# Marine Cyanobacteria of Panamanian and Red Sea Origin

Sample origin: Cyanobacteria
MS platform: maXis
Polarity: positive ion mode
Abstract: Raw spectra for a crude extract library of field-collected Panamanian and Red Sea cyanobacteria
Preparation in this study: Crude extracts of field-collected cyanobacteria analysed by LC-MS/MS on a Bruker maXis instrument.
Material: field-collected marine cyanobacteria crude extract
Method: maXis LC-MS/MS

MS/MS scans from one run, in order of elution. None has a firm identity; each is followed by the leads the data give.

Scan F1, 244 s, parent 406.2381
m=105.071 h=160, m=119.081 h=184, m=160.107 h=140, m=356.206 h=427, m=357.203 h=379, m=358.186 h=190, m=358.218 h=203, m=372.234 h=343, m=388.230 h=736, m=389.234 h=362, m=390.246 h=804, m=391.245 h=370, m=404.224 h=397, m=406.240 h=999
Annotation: Ion formula probably C23H36NO3S+.

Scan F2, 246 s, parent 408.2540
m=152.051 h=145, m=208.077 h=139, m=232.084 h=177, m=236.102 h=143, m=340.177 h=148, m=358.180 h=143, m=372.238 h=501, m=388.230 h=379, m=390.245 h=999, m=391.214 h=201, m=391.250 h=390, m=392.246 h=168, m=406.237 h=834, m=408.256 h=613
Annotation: [M+H-H2O]+ of C26H35NO4; best candidate, uncertain: Piriprost, CCCCCC(O)C=CC1c2cc(CCCCC(=O)O)n(-c3ccccc3)c2CC1O.

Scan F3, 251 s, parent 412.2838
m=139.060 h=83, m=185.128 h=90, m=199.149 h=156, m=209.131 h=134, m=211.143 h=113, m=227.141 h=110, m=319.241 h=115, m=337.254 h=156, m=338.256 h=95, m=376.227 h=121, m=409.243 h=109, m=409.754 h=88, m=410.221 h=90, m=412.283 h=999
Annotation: Ion formula probably C26H38NO3+.

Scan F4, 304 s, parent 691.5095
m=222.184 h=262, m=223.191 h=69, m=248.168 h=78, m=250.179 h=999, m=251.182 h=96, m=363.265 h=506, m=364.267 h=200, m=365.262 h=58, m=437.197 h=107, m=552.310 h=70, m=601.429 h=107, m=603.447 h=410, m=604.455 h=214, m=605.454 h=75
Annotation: [M+H]+ of C37H66N6O6; a weak lead is Almiramide D, C#CCCCCC(C)C(=O)N(C)C(C(=O)N(C)C(C(=O)NC(C(=O)N(C)C(C(=O)NC(C)C(N)=O)C(C)CC)C(C)CC)C(C)C)C(C)C or something close to it. Class: Carboxylic acids and derivatives. (p = 0.52).
Possible structures for C37H66N6O6 [M+H]+ (probability): Almiramide D, C#CCCCCC(C)C(=O)N(C)C(C(=O)N(C)C(C(=O)NC(C(=O)N(C)C(C(=O)NC(C)C(N)=O)C(C)CC)C(C)CC)C(C)C)C(C)C: 52% | none of these: 48%
Fragment ions: 603.447 C34H59N4O5+ | 601.429 C34H57N4O5+ | 222.184 C14H24NO+

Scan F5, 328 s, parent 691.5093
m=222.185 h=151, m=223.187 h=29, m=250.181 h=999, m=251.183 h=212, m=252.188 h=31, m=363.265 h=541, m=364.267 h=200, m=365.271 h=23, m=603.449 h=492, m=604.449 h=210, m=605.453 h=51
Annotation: [M+H]+ of C37H66N6O6; a weak lead is Almiramide D, C#CCCCCC(C)C(=O)N(C)C(C(=O)N(C)C(C(=O)NC(C(=O)N(C)C(C(=O)NC(C)C(N)=O)C(C)CC)C(C)CC)C(C)C)C(C)C or something close to it. (p = 0.53).
Possible structures for C37H66N6O6 [M+H]+ (probability): Almiramide D, C#CCCCCC(C)C(=O)N(C)C(C(=O)N(C)C(C(=O)NC(C(=O)N(C)C(C(=O)NC(C)C(N)=O)C(C)CC)C(C)CC)C(C)C)C(C)C: 53% | none of these: 47%
Fragment ions: 604.449 C33H58N5O5+ | 603.449 C34H59N4O5+ | 250.181 C15H24NO2+ | 222.185 C14H24NO+

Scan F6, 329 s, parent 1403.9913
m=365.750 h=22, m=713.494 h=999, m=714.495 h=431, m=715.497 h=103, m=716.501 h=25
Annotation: The ion is C74H132N12NaO12+. Another ion of the same compound would help confirm this. Some main peaks are unassigned, so the spectrum may be mixed.

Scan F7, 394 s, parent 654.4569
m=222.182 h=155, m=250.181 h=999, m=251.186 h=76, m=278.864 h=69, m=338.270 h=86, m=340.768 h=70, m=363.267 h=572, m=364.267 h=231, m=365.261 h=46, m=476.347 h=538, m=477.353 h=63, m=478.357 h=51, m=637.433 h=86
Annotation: [M+H]+ of C37H59N5O5; a weak lead is dragonamide A, C#CCCCCC(C)C(=O)N(C)C(C(=O)N(C)C(C(=O)N(C)C(C(=O)N(C)C(Cc1ccccc1)C(N)=O)C(C)C)C(C)C)C(C)C or something close to it. (p = 0.52).
Possible structures for C37H59N5O5 [M+H]+ (probability): dragonamide A, C#CCCCCC(C)C(=O)N(C)C(C(=O)N(C)C(C(=O)N(C)C(C(=O)N(C)C(Cc1ccccc1)C(N)=O)C(C)C)C(C)C)C(C)C: 43% | none of these: 57%
Fragment ions: 637.433 C37H57N4O5+ | 365.261 C24H33N2O+ | 338.270 C20H36NO3+ | 250.181 C15H24NO2+ | 222.182 C9H24N3O3+

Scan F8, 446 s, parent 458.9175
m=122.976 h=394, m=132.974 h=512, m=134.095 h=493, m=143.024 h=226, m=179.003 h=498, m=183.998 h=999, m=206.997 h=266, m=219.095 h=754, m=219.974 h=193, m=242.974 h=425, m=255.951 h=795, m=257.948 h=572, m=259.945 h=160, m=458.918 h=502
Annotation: [M+H]+ of C13H16Cl6N2OS; best candidate, uncertain: Dysideathiazole, CC(CC(=O)NC(CC(C)C(Cl)(Cl)Cl)c1nccs1)C(Cl)(Cl)Cl.

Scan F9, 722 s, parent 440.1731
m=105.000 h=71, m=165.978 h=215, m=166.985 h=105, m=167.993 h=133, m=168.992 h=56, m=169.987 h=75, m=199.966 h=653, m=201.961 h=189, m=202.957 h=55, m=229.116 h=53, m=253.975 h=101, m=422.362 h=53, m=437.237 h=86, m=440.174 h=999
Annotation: C22H34NO2S3+; most likely C22H33NO2S3 as [M+H]+. No structure assigned.
